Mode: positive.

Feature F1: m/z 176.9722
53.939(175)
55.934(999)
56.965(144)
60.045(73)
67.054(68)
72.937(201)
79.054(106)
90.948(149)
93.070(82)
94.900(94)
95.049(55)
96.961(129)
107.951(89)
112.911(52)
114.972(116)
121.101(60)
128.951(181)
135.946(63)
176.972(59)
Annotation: Likely inorganic or metal-containing ion. RT 6.3 min.

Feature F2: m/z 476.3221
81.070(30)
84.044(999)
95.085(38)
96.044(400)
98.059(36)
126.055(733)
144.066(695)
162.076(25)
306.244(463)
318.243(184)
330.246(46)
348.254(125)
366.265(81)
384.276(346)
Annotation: Ion C24H46NO8+, likely [M+H]+ of C24H45NO8; structure open. Likely class: Organooxygen compounds. RT 6.5 min.
Peak formulas, by exact mass: m/z 84.044 C4H6NO+; m/z 96.044 C5H6NO+; m/z 126.055 C6H8NO2+; m/z 144.066 C6H10NO3+; m/z 348.254 C21H34NO3+ (C3H12O5 lost); m/z 366.265 C21H36NO4+ (C3H10O4 lost)

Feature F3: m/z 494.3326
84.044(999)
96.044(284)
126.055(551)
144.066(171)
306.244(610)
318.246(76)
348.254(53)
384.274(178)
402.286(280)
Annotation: Tentative composition C24H48NO9+. RT 6.5 min.
Peak formulas, by exact mass: m/z 84.044 C4H6NO+; m/z 96.044 C5H6NO+; m/z 126.055 C6H8NO2+; m/z 144.066 C6H10NO3+; m/z 348.254 C21H34NO3+ (C3H14O6 lost); m/z 384.274 C21H38NO5+ (C3H10O4 lost)

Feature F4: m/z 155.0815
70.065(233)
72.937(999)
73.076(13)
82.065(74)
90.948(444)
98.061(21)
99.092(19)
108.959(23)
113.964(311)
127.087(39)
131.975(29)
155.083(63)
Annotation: Tentative composition C7H11N2O2+. Some main peaks are unassigned, so the spectrum may be mixed. RT 6.6 min.

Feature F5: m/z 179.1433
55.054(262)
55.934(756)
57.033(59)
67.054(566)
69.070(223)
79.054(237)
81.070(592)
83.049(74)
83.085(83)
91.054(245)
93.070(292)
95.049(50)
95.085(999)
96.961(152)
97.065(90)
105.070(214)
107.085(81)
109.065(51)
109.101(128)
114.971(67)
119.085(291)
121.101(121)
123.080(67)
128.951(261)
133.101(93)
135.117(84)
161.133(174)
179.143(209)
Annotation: Ion C12H19O+, likely [M+H]+ of C12H18O; structure open. RT 6.6 min.
Peak formulas, by exact mass: m/z 55.054 C4H7+ (C8H12O lost); m/z 57.033 C3H5O+ (C9H14 lost); m/z 67.054 C5H7+ (C7H12O lost); m/z 69.070 C5H9+ (C7H10O lost); m/z 79.054 C6H7+ (C6H12O lost); m/z 81.070 C6H9+ (C6H10O lost); m/z 83.049 C5H7O+ (C7H12 lost); m/z 83.085 C6H11+ (C6H8O lost); m/z 91.054 C7H7+ (C5H12O lost); m/z 93.070 C7H9+ (C5H10O lost); m/z 95.049 C6H7O+ (C6H12 lost); m/z 95.085 C7H11+ (C5H8O lost); m/z 97.065 C6H9O+ (C6H10 lost); m/z 105.070 C8H9+ (C4H10O lost); m/z 107.085 C8H11+ (C4H8O lost); m/z 109.065 C7H9O+ (C5H10 lost); m/z 109.101 C8H13+ (C4H6O lost); m/z 119.085 C9H11+ (C3H8O lost); m/z 121.101 C9H13+ (C3H6O lost); m/z 123.080 C8H11O+ (C4H8 lost); m/z 133.101 C10H13+ (C2H6O lost); m/z 135.117 C10H15+ (C2H4O lost); m/z 161.133 C12H17+ (H2O lost); m/z 179.143 C12H19O+ (precursor)

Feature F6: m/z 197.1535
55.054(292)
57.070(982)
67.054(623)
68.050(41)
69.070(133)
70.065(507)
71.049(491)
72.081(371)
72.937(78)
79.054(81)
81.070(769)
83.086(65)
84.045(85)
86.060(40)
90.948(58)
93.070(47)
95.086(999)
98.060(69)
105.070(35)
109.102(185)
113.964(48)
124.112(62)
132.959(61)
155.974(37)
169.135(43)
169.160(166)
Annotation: Fragments with one fitting formula: 124.112 C8H14N+, 95.086 C7H11+, 83.086 C6H11+, 81.070 C6H9+, 79.054 C6H7+, 71.049 C4H7O+, 69.070 C5H9+, 67.054 C5H7+, 57.070 C4H9+, 55.054 C4H7+. RT 6.6 min.

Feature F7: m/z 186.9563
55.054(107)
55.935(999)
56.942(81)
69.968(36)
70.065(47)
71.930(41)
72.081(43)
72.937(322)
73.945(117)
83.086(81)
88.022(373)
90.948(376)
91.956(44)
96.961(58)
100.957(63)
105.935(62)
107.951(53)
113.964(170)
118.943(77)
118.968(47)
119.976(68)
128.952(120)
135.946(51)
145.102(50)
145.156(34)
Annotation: Likely inorganic or metal-containing ion. RT 6.7 min.

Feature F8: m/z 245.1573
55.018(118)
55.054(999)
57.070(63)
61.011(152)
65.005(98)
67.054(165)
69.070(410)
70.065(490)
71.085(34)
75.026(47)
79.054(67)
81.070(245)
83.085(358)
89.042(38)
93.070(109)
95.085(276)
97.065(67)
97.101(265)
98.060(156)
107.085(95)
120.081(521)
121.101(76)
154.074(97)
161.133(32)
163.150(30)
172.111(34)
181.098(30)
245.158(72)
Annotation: Fragments with one fitting formula: 97.101 C7H13+, 97.065 C6H9O+, 95.085 C7H11+, 83.085 C6H11+, 81.070 C6H9+, 69.070 C5H9+, 67.054 C5H7+, 57.070 C4H9+, 55.054 C4H7+, 55.018 C3H3O+. RT 7.0 min.

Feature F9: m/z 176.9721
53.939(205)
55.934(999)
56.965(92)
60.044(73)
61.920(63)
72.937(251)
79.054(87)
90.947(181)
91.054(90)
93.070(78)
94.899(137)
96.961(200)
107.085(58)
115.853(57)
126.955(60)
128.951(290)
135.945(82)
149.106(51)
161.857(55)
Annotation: Likely inorganic or metal-containing ion. RT 7.0 min.

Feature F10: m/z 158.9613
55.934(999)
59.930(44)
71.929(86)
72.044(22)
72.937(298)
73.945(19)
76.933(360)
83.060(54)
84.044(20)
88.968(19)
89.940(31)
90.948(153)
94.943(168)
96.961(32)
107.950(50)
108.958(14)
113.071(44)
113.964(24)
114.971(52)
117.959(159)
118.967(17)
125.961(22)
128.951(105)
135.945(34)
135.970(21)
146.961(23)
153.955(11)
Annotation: Likely inorganic or metal-containing ion. RT 7.0 min.

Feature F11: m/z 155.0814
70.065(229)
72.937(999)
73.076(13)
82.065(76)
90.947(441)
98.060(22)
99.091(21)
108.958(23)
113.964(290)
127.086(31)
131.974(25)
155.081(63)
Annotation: Tentative composition C7H11N2O2+. Some main peaks are unassigned, so the spectrum may be mixed. RT 7.0 min.

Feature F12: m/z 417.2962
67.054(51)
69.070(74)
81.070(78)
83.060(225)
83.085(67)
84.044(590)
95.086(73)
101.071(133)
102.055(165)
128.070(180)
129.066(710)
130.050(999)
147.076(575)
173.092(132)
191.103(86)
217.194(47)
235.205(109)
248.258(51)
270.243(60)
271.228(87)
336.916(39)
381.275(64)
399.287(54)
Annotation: Ion C21H41N2O6+, likely [M+H]+ of C21H40N2O6; structure open. Likely class: Carboxylic acids and derivatives. RT 7.1 min.
Peak formulas, by exact mass: m/z 67.054 C5H7+; m/z 69.070 C5H9+; m/z 81.070 C6H9+; m/z 83.060 C4H7N2+; m/z 83.085 C6H11+; m/z 84.044 C4H6NO+; m/z 95.086 C7H11+; m/z 101.071 C4H9N2O+; m/z 102.055 C4H8NO2+; m/z 128.070 C6H10NO2+; m/z 129.066 C5H9N2O2+; m/z 130.050 C5H8NO3+; m/z 147.076 C5H11N2O3+; m/z 173.092 C7H13N2O3+; m/z 191.103 C7H15N2O4+; m/z 235.205 C16H27O+ (C5H14N2O5 lost); m/z 270.243 C16H32NO2+ (C5H9NO4 lost); m/z 271.228 C16H31O3+ (C5H10N2O3 lost); m/z 381.275 C21H37N2O4+ (2 H2O lost)

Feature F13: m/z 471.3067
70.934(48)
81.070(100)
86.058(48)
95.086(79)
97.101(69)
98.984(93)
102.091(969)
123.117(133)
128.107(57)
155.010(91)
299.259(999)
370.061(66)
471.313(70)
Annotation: Ion C24H43N2O7+, likely [M+H]+ of C24H42N2O7; structure open. This scan alone may not settle the call. RT 7.1 min.
Peak formulas, by exact mass: m/z 81.070 C6H9+; m/z 95.086 C7H11+; m/z 97.101 C7H13+; m/z 102.091 C5H12NO+; m/z 123.117 C9H15+; m/z 128.107 C7H14NO+

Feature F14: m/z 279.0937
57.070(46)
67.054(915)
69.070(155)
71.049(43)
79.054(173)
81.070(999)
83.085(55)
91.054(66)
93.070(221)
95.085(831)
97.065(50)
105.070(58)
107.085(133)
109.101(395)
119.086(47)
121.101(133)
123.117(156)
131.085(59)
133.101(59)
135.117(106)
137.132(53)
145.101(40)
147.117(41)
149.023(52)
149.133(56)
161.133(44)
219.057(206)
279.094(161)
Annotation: Composition C18H16OP+; not identified further. RT 7.1 min.

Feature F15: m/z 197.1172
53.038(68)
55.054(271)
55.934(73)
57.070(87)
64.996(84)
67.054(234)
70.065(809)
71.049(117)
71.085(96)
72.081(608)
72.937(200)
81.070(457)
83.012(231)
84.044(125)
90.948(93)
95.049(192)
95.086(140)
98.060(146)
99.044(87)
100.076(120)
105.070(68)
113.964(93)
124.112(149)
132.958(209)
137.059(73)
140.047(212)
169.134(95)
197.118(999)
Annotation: Fragments with one fitting formula: 124.112 C8H14N+, 105.070 C8H9+, 99.044 C5H7O2+, 95.086 C7H11+, 95.049 C6H7O+, 83.012 C4H3O2+, 81.070 C6H9+, 72.081 C4H10N+, 71.085 C5H11+, 71.049 C4H7O+, 67.054 C5H7+, 57.070 C4H9+, 55.054 C4H7+, 53.038 C4H5+. RT 7.2 min.

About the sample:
Organism: Amycolatopsis japonicum
Mass spectrometer: Orbitrap ID-X
Study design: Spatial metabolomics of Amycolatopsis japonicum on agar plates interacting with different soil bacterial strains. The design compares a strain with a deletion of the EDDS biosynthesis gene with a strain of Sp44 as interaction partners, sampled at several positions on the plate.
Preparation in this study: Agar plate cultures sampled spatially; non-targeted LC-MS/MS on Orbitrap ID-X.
Genotype: EDDS gene deletion mutant
Setting: agar plate
Project: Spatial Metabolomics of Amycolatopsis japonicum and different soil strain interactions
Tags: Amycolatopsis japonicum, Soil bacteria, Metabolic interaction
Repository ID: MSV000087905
